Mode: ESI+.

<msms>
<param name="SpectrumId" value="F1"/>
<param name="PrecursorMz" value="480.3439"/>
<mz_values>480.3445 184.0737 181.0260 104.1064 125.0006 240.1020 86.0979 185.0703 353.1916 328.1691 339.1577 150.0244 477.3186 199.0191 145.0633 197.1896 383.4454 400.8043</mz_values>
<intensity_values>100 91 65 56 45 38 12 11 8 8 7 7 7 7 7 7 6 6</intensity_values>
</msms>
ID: Likely formula C24H50NO6P ([M+H]+, ion C24H51NO6P+). A better scan would help confirm this. Observed at 413 s.
Structure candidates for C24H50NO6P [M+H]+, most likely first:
CCCCCCCCCCCCCCC=COCC(CO)OP(=O)([O-])OCC[N+](C)(C)C 0.04
not listed 0.96
Assigned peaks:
104.1064 = C5H14NO+
181.0260 = C5H10O5P+
184.0737 = C5H15NO4P+
197.1896 = C13H25O+
480.3445 = precursor

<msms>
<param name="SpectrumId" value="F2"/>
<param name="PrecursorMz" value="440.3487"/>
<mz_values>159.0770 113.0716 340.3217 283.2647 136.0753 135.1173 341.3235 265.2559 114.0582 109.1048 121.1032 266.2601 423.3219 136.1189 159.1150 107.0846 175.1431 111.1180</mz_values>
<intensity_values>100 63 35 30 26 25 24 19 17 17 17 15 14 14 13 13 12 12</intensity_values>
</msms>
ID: Likely formula C24H45N3O4 ([M+H]+, ion C24H46N3O4+). Class: Carboxylic acids and derivatives. A better scan would help confirm this. Observed at 419 s.
Assigned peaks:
107.0846 = C8H11+
113.0716 = C5H9N2O+
135.1173 = C10H15+
136.0753 = C8H10NO+
159.0770 = C6H11N2O3+
175.1431 = C8H19N2O2+
423.3219 = C24H43N2O4+

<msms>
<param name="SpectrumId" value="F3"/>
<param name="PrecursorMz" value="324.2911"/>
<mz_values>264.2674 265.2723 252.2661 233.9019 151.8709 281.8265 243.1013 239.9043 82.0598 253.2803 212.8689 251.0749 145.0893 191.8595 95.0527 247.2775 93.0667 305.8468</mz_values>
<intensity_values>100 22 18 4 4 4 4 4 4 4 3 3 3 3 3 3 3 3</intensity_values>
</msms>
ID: A weak lead: Cer 20:1;O2, C20H39NO3, [M+H-H2O]+. A better scan would help confirm this. Observed at 420 s.
Assigned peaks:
264.2674 = C18H34N+

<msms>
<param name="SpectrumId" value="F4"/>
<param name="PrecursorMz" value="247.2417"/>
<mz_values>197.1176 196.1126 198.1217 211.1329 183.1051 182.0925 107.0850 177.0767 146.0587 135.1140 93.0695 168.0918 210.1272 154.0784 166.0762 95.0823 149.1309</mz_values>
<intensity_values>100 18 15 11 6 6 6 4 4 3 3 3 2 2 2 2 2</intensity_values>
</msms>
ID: Best ion formula, uncertain: C18H31+. This ion alone may not settle the call. Some main peaks are unassigned, so the spectrum may be mixed. Observed at 427 s.

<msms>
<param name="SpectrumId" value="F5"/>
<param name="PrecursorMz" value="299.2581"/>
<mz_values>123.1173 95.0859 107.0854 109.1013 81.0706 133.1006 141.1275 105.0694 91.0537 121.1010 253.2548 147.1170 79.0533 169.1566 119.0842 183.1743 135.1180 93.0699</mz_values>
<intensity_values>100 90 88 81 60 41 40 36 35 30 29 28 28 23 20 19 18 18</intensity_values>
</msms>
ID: [M+H]+ of C18H34O3; best candidate, uncertain: 10-Oxooctadecanoic acid, CCCCCCCCC(=O)CCCCCCCCC(=O)O. Class: Fatty Acyls. Observed at 434 s.
Structure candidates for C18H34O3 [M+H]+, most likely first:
10-Oxooctadecanoic acid, CCCCCCCCC(=O)CCCCCCCCC(=O)O 0.63
not listed 0.37
Assigned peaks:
79.0533 = C6H7+
81.0706 = C6H9+
91.0537 = C7H7+
93.0699 = C7H9+
95.0859 = C7H11+
105.0694 = C8H9+
107.0854 = C8H11+
109.1013 = C8H13+
121.1010 = C9H13+
123.1173 = C9H15+
133.1006 = C10H13+
141.1275 = C9H17O+
147.1170 = C11H15+
183.1743 = C12H23O+

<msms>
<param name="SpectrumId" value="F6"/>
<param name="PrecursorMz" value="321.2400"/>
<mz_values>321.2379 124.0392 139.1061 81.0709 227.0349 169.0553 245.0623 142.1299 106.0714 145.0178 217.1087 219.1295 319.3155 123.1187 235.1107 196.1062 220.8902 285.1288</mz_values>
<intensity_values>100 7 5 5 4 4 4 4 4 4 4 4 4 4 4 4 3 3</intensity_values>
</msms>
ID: Ion formula C18H34NaO3+; adduct and structure open. This ion alone may not settle the call. Observed at 435 s.

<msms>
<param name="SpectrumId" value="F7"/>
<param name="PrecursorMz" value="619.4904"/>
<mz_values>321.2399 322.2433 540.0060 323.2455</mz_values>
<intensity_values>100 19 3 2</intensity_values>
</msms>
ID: Best ion formula, uncertain: C36H68NaO6+. Observed at 436 s.
Assigned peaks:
321.2399 = C18H34NaO3+

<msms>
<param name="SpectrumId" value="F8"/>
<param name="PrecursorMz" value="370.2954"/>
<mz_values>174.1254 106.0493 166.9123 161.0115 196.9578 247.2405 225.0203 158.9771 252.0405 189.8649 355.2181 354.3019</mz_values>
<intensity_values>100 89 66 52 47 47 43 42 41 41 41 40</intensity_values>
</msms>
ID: Best ion formula, uncertain: C21H40NO4+. Observed at 438 s.

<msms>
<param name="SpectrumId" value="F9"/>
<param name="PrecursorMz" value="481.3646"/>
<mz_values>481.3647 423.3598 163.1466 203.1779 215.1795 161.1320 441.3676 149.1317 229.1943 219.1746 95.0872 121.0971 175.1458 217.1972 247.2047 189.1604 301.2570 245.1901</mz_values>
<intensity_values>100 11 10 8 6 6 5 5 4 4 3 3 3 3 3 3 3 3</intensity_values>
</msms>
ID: Likely formula C30H50O3 ([M+Na]+, ion C30H50NaO3+). Observed at 439 s.
Assigned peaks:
149.1317 = C11H17+
161.1320 = C12H17+
215.1795 = C16H23+
219.1746 = C15H23O+
229.1943 = C17H25+
245.1901 = C17H25O+
247.2047 = C17H27O+
481.3647 = precursor

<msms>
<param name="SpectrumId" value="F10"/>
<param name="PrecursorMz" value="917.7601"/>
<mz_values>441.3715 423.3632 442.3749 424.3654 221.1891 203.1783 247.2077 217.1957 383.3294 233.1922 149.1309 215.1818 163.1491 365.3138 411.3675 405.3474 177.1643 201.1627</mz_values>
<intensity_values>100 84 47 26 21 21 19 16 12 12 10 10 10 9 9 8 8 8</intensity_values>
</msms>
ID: Best ion formula, uncertain: C60H101O6+. A better scan would help confirm this. Observed at 440 s.

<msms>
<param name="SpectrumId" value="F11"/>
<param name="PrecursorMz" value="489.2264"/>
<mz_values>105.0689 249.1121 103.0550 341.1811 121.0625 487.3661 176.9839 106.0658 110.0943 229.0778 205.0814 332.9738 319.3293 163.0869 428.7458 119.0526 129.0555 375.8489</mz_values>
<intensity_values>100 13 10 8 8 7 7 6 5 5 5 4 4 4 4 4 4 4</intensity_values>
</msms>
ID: Best ion formula, uncertain: C30H33O6+. This ion alone may not settle the call. Observed at 451 s.
Assigned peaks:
103.0550 = C8H7+
105.0689 = C8H9+
249.1121 = C14H17O4+

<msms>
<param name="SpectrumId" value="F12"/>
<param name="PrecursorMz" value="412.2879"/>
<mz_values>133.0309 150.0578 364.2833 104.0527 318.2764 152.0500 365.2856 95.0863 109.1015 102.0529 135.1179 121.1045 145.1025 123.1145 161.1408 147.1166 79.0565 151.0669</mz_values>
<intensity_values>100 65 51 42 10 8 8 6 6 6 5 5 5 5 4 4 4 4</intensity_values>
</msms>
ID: A weak lead: FA 18:2 amide of methionine, C23H41NO3S, [M+H]+. Observed at 459 s.
Assigned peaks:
95.0863 = C7H11+
104.0527 = C4H10NS+
109.1015 = C8H13+
133.0309 = C5H9O2S+
147.1166 = C11H15+
150.0578 = C5H12NO2S+
364.2833 = C22H38NO3+

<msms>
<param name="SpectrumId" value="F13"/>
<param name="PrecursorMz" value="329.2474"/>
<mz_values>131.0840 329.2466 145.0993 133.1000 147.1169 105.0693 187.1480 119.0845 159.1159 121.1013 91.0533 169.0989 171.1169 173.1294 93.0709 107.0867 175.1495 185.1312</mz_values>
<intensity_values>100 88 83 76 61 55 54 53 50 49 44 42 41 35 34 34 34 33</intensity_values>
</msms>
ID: Ion formula C22H33O2+; adduct and structure open. A better scan would help confirm this. Observed at 467 s.

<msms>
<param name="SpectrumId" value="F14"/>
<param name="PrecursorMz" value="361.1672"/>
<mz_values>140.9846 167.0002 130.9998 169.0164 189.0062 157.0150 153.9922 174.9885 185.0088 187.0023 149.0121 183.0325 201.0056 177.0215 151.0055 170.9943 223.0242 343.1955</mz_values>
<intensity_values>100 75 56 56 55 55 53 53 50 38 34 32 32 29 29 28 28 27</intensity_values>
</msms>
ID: Likely metal adduct ion. A better scan would help confirm this. Observed at 472 s.

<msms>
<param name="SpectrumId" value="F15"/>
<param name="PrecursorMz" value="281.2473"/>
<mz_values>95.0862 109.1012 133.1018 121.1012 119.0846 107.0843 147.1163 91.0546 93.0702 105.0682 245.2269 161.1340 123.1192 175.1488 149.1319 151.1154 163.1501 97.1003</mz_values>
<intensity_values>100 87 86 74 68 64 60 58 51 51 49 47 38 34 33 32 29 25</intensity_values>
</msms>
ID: Ion formula C18H33O2+; adduct and structure open. A better scan would help confirm this. Observed at 477 s.
Assigned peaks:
91.0546 = C7H7+
93.0702 = C7H9+
95.0862 = C7H11+
97.1003 = C7H13+
109.1012 = C8H13+
119.0846 = C9H11+
121.1012 = C9H13+
133.1018 = C10H13+
147.1163 = C11H15+
149.1319 = C11H17+

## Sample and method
Species: Mus musculus
Acquired on: impact
Study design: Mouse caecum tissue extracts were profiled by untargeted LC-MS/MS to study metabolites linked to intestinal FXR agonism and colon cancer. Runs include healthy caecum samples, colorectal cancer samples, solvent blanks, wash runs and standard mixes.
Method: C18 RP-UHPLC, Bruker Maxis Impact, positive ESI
Health: healthy
Material: caecum tissue
Extract: methanol-water (1:1)
Data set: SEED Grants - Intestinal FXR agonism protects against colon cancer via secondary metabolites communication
